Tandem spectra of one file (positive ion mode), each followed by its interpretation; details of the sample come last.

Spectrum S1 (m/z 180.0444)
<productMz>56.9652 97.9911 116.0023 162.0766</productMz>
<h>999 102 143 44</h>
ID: Reads as calcium adduct ion (CaC6H10N3O+). (p = 0.90). tR 841 s.

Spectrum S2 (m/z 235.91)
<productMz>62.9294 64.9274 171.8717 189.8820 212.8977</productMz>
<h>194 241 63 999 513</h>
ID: Likely inorganic or metal-containing ion. (p = 0.80). tR 842 s.

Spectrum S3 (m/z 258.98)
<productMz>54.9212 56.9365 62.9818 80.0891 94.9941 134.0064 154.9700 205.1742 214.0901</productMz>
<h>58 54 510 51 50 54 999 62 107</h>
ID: Likely inorganic or metal-containing ion. (p = 0.80). tR 843 s.

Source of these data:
Sample origin: Homo sapiens
MS platform: Q Exactive
Clinical group: resistant hypertension patients
Smoking: ExSmoker
Method: pHILIC, Q Exactive, positive mode MS/MS
Material: urine
Extract: chloroform/methanol/water (1:3:1)
Dataset: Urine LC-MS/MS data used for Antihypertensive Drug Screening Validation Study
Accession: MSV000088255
